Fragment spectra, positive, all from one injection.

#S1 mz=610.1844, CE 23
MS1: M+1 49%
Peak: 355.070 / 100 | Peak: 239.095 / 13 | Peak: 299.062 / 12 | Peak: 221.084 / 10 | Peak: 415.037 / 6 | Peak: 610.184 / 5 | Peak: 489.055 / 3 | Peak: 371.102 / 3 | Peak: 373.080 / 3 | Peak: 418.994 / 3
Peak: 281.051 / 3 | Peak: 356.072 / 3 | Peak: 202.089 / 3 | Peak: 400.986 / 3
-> Likely siloxane background ion. Eluted at 2.6 min.

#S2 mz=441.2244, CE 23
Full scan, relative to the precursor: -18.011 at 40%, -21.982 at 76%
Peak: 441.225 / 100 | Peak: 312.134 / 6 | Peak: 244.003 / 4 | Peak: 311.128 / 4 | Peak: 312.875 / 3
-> Ion formula probably C24H34NaO6+. This scan alone may not settle the call. Eluted at 2.7 min.

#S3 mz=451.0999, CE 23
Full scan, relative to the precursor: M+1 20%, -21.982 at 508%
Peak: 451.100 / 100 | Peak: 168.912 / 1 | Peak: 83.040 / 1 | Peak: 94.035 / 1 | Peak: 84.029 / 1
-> Ion formula probably C22H20NaO9+. This ion alone may not settle the call. Eluted at 2.5 min.

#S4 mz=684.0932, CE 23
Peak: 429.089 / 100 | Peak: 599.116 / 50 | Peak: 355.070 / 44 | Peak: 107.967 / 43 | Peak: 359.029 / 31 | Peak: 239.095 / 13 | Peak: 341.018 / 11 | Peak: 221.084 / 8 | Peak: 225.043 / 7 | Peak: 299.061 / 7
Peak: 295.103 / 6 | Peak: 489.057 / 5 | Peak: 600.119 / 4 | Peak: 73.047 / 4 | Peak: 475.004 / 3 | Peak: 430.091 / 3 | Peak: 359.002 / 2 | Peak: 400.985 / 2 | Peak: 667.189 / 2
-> Likely siloxane background ion. The spectrum may be mixed. Eluted at 2.6 min.

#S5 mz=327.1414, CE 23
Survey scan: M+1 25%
Peak: 327.141 / 100 (C14H24NaO7+ (precursor)) | Peak: 271.078 / 2 (C10H16NaO7+ (loss of C4H8)) | Peak: 225.074 / 1 | Peak: 259.071 / 1
-> Ion formula probably C14H24NaO7+. Eluted at 2.5 min.
Structure candidates for C14H24O7 [M+Na]+, most likely first: 5-butoxy-3-butoxycarbonyl-3-hydroxy-5-oxopentanoic acid, CCCCOC(=O)CC(O)(CC(=O)O)C(=O)OCCCC (0.28); 1,3-Dibutyl citrate, CCCCOC(=O)CC(O)(CC(=O)OCCCC)C(=O)O (0.05); not listed (0.67)

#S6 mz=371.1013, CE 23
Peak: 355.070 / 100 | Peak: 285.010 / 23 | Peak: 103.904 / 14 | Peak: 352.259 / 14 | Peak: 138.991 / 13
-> Likely siloxane background ion. This scan alone may not settle the call. Eluted at 2.8 min.

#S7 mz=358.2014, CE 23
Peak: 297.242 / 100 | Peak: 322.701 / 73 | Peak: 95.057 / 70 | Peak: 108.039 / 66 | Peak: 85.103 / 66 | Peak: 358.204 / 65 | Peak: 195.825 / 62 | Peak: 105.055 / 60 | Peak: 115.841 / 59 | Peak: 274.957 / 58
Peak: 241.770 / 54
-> Ion formula probably C21H28NO4+. This scan alone may not settle the call. Eluted at 2.5 min.

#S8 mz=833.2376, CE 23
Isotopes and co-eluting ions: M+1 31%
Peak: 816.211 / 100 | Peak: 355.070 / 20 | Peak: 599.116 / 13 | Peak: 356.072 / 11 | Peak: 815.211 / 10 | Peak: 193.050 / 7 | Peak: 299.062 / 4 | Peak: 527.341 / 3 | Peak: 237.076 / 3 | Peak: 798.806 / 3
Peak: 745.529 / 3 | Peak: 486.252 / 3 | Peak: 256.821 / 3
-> Likely siloxane background ion. This scan alone may not settle the call. Eluted at 2.7 min.

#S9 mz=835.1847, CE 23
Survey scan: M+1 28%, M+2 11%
Peak: 835.184 / 100 (C42H36NaO17+ (precursor)) | Peak: 599.114 / 1 (C30H24NaO12+) | Peak: 258.836 / 1
-> Ion C42H36NaO17+, likely [M+Na]+ of C42H36O17; structure open. This ion alone may not settle the call. Eluted at 2.6 min.

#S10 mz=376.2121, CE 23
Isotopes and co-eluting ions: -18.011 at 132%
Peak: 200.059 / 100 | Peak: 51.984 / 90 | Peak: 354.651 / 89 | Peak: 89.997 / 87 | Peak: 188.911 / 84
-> Ion formula probably C21H30NO5+. This ion alone may not settle the call. Some main peaks are unassigned, so the spectrum may be mixed. Eluted at 2.7 min.

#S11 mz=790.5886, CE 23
Peak: 202.078 / 100 (C16H10+•) | Peak: 117.091 / 94 (C6H13O2+) | Peak: 175.133 / 63 (C9H19O3+) | Peak: 214.918 / 51 | Peak: 773.190 / 47 | Peak: 232.928 / 46 | Peak: 600.119 / 26 | Peak: 599.113 / 23 | Peak: 233.175 / 21 (C12H25O4+) | Peak: 115.075 / 17 (C6H11O2+)
Peak: 203.084 / 16 | Peak: 661.086 / 15 | Peak: 408.273 / 15 (C23H38NO5+) | Peak: 784.488 / 14 | Peak: 772.901 / 13 | Peak: 214.964 / 13 | Peak: 84.920 / 13 | Peak: 93.121 / 12 | Peak: 150.992 / 11
-> Tentatively CC(O)COC(C)COC(C)COC(C)COC(C)COC(C)COC(C)COC(C)COC(C)COC(C)COC(C)COC(C)COC(C)CO (C39H80O14, [M+NH4]+). This scan alone may not settle the call. The spectrum may be mixed. Eluted at 2.8 min.
Structure candidates for C39H80O14 [M+NH4]+, most likely first: CC(O)COC(C)COC(C)COC(C)COC(C)COC(C)COC(C)COC(C)COC(C)COC(C)COC(C)COC(C)COC(C)CO (0.62); not listed (0.38)

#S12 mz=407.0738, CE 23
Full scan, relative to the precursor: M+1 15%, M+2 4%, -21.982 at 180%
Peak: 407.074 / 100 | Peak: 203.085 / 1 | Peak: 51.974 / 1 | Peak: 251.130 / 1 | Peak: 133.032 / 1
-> Ion formula probably C20H16NaO8+. This scan alone may not settle the call. Eluted at 2.7 min.

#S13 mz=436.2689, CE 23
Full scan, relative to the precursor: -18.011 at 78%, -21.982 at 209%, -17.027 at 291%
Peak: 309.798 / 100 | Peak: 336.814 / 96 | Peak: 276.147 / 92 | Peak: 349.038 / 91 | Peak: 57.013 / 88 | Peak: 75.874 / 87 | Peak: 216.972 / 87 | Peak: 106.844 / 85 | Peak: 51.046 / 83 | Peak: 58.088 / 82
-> Ion formula probably C24H38NO6+. This ion alone may not settle the call. Some main peaks are unassigned, so the spectrum may be mixed. Eluted at 2.6 min.

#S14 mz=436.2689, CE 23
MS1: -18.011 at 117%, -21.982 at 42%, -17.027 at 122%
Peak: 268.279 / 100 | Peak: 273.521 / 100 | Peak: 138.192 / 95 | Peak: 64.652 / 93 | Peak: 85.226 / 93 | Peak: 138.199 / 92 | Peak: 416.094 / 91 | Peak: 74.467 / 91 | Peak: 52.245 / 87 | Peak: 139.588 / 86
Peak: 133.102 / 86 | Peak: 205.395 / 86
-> Ion formula probably C24H38NO6+. This ion alone may not settle the call. Some main peaks are unassigned, so the spectrum may be mixed. Eluted at 2.8 min.

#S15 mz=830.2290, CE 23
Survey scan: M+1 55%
Peak: 813.201 / 100 (C42H37O17+ (loss of NH3)) | Peak: 193.049 / 9 (C10H9O4+) | Peak: 814.205 / 4 | Peak: 237.076 / 3
-> Tentatively O=C1OCCOCCOC(=O)c2ccc(cc2)C(=O)OCCOC(=O)c2ccc(cc2)C(=O)OCCOC(=O)c2ccc(cc2)C(=O)OCCOC(=O)c2ccc1cc2 (C42H36O17, [M+NH4]+). Eluted at 2.7 min.
Structure candidates for C42H36O17 [M+NH4]+, most likely first: O=C1OCCOCCOC(=O)c2ccc(cc2)C(=O)OCCOC(=O)c2ccc(cc2)C(=O)OCCOC(=O)c2ccc(cc2)C(=O)OCCOC(=O)c2ccc1cc2 (0.54); not listed (0.46)

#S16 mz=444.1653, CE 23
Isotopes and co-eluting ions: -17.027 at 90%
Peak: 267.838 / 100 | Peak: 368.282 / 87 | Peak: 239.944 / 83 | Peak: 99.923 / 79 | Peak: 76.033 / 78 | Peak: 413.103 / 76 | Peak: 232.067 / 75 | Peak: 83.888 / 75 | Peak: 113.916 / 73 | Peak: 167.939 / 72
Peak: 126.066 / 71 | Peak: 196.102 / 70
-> Ion formula probably C23H26NO8+. This ion alone may not settle the call. Some main peaks are unassigned, so the spectrum may be mixed. Eluted at 2.5 min.

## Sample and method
Source: Homo sapiens
Mass spectrometer: Thermo Orbitrap Exploris 240
Preparation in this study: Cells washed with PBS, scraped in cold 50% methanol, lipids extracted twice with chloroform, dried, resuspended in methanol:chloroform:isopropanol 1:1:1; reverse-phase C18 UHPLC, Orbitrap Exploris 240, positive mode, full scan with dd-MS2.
Material: cultured fibroblast cells
Time: 48 hours post infection
Treatment: HCMV infection (TB40/E-GFP)
Strain: HFF-hTERT fibroblasts
Title: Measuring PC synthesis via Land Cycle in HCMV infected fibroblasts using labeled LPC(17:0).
